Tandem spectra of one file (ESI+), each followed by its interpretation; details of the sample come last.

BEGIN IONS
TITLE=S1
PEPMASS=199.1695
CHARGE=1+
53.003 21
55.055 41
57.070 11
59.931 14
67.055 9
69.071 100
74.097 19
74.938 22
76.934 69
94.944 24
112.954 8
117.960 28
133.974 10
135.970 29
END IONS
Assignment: Tentative composition C12H23O2+. This spectrum alone may not be enough to confirm it. Much of the strong signal is not assigned to this ion. RT 1514 s.

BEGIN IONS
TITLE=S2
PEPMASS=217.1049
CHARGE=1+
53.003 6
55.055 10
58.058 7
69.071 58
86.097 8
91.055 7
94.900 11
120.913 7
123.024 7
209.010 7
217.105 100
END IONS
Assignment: Fragments with one fitting formula: 91.055 C7H7+, 86.097 C5H12N+. No formula scored well. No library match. RT 1542 s.

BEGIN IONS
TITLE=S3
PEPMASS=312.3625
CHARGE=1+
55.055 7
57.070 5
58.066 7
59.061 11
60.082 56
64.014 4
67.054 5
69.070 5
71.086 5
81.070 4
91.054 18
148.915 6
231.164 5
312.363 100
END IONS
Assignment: Peaks explained: 69.070 C5H9+, 60.082 C3H10N+, 58.066 C3H8N+, 55.055 C4H7+. Tentatively trimethyl(octadecyl)azanium, CCCCCCCCCCCCCCCCCC[N+](C)(C)C or a related isomer (C21H46N, [M]+). RT 1534 s.
Possible structures for C21H46N [M]+ (probability): trimethyl(octadecyl)azanium, CCCCCCCCCCCCCCCCCC[N+](C)(C)C (0.63); none of these (0.37)

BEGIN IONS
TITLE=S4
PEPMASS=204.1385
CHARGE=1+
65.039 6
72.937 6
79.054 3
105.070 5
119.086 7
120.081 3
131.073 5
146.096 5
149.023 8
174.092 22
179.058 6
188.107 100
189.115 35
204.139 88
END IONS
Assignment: Ion C13H18NO+, likely [M+H]+ of C13H17NO; structure open. RT 1538 s.

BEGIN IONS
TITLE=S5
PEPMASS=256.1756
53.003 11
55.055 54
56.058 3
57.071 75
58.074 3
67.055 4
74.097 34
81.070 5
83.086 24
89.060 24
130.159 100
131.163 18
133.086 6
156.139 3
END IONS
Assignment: Tentative composition C10H26NO6+. This spectrum alone may not be enough to confirm it. RT 1536 s.

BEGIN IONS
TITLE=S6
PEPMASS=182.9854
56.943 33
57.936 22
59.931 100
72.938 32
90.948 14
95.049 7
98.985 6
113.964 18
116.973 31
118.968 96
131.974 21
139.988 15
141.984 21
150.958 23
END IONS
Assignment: Likely inorganic or metal-containing ion. RT 1535 s.

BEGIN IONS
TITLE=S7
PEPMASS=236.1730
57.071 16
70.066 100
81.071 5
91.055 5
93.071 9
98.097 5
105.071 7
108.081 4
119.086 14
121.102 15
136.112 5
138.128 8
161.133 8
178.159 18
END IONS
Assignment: Fragments with one fitting formula: 138.128 C9H16N+. No formula scored well. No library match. RT 1539 s.

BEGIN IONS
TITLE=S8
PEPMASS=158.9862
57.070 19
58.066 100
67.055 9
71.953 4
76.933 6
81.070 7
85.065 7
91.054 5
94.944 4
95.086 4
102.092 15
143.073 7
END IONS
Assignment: No formula scored well. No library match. RT 1541 s.

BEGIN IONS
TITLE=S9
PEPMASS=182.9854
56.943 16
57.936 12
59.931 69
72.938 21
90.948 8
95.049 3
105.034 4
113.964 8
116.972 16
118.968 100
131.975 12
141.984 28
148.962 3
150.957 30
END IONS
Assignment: Likely inorganic or metal-containing ion. RT 1513 s.

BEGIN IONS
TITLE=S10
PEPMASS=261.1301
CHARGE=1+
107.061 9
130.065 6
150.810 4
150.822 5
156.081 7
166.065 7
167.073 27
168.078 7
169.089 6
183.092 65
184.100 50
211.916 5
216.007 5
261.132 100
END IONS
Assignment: No formula scored well. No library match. RT 1528 s.

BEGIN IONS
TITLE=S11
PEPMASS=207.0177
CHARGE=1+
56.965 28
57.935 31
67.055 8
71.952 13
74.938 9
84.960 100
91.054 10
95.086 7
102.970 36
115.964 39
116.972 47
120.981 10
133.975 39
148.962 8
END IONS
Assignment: Likely inorganic or metal-containing ion. RT 1521 s.

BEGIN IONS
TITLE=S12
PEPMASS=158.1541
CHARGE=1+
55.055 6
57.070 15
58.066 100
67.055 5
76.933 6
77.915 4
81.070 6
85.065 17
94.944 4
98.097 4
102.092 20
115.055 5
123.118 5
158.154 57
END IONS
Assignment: Precursor loses C4H8 to 102.092. Fragments: 102.092 C5H12NO+, 85.065 C5H9O+, 58.066 C3H8N+, 57.070 C4H9+. [M+H]+ of C9H19NO, probably 2,2,6,6-Tetramethyl-4-piperidinol, CC1(C)CC(O)CC(C)(C)N1. RT 1517 s.
Possible structures for C9H19NO [M+H]+ (probability): 2,2,6,6-Tetramethyl-4-piperidinol, CC1(C)CC(O)CC(C)(C)N1 (0.74); none of these (0.26)

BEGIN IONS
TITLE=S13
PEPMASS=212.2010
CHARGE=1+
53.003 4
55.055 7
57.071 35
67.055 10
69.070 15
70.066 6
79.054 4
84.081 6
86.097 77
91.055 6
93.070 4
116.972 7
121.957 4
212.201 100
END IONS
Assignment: Ion C13H26NO+, likely [M+H]+ of C13H25NO; structure open. RT 1513 s.

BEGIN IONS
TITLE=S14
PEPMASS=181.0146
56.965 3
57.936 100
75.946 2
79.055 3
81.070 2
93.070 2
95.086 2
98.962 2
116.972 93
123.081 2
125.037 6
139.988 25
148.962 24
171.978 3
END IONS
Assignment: Likely inorganic or metal-containing ion. RT 1526 s.

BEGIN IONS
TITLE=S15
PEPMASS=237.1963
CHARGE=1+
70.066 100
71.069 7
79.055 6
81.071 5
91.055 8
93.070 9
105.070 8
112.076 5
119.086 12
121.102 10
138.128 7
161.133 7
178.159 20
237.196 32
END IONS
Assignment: Fragments: 178.159 C12H20N+, 70.066 C4H8N+. Ion C14H25N2O+, likely [M+H]+ of C14H24N2O; structure open. RT 1542 s.

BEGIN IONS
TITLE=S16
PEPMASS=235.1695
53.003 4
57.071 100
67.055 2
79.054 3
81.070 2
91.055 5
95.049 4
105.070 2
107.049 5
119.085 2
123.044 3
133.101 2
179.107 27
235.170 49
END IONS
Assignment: Precursor loses C4H8 to 179.107. [M+H]+ of C15H22O2, probably 3,5-Ditert-butyl-4-hydroxybenzaldehyde, CC(C)(C)c1cc(C=O)cc(C(C)(C)C)c1O. RT 1537 s.
Possible structures for C15H22O2 [M+H]+ (probability): 3,5-Ditert-butyl-4-hydroxybenzaldehyde, CC(C)(C)c1cc(C=O)cc(C(C)(C)C)c1O (0.81); 3,5-Di-tert-butylsalicylaldehyde, CC(C)(C)c1cc(C=O)c(O)c(C(C)(C)C)c1 (0.06); none of these (0.13)

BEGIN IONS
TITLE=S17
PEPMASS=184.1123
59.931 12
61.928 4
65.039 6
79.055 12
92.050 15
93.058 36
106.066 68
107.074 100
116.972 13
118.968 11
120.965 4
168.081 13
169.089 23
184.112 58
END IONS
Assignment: Precursor loses C6H6 to 106.066. Peaks explained: 168.081 C12H10N+, 106.066 C7H8N+, 92.050 C6H6N+. Tentatively 4-methyl-N-phenylaniline, Cc1ccc(Nc2ccccc2)cc1 or a related isomer (C13H13N, [M+H]+). Class: Benzene and substituted derivatives. RT 1518 s.

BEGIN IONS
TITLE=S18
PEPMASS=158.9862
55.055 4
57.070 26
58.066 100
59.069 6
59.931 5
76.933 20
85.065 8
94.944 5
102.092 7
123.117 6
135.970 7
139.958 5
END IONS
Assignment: No formula scored well. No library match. RT 1520 s.

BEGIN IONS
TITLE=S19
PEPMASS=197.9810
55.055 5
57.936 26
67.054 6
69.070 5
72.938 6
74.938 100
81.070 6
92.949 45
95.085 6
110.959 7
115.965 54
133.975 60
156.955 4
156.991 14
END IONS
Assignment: Likely inorganic or metal-containing ion. RT 1538 s.

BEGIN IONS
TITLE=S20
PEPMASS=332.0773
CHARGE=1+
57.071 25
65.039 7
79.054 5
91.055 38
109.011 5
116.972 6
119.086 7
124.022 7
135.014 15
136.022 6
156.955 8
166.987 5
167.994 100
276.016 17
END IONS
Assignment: Precursor loses C4H8 to 276.016. Fragments with one fitting formula: 119.086 C9H11+, 91.055 C7H7+, 65.039 C5H5+. Possible markers: 91.055 (benzyl or tropylium). No formula scored well. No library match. RT 1512 s.

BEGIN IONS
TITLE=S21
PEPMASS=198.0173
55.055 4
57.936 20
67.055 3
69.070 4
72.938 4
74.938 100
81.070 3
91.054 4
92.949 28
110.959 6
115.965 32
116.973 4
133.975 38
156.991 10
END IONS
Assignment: Likely inorganic or metal-containing ion. RT 1523 s.

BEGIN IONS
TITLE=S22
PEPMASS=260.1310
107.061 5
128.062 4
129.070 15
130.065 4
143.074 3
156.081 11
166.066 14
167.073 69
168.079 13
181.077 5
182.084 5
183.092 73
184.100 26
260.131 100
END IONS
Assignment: No formula scored well. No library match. RT 1526 s.

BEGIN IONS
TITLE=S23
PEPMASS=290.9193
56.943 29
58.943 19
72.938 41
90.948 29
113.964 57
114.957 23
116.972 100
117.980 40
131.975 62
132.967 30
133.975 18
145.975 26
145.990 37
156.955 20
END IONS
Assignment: Likely inorganic or metal-containing ion. RT 1540 s.

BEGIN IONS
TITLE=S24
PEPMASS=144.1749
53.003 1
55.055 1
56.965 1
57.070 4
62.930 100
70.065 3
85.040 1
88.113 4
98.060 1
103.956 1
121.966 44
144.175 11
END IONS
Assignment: Tentative composition C9H22N+. Much of the strong signal is not assigned to this ion. RT 1530 s.

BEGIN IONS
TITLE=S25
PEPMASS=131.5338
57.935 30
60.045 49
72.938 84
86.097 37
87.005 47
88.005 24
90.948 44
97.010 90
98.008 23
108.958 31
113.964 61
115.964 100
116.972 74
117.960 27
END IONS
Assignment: No formula scored well. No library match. RT 1538 s.

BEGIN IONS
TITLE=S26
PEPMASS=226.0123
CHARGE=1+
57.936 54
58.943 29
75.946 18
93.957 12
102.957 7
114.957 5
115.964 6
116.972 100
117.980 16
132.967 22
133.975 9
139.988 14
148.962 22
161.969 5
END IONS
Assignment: Likely inorganic or metal-containing ion. RT 1534 s.

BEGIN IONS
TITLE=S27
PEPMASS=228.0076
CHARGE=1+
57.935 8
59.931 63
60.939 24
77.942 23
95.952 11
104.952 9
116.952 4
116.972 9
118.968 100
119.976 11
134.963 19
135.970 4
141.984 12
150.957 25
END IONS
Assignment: Likely inorganic or metal-containing ion. RT 1533 s.

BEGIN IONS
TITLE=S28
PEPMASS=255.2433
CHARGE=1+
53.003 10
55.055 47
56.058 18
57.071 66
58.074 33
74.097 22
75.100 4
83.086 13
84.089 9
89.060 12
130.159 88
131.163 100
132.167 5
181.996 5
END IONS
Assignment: Fragments with one fitting formula: 130.159 C8H20N+, 83.086 C6H11+. No formula scored well. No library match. RT 1534 s.

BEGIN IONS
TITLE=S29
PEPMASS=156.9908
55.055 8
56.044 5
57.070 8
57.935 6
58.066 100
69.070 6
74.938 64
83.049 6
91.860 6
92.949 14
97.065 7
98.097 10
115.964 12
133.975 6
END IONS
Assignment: No formula scored well. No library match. RT 1527 s.

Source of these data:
Mass spectrometer: Thermo-Fisher Q-Orbitrap MS/MS
Preparation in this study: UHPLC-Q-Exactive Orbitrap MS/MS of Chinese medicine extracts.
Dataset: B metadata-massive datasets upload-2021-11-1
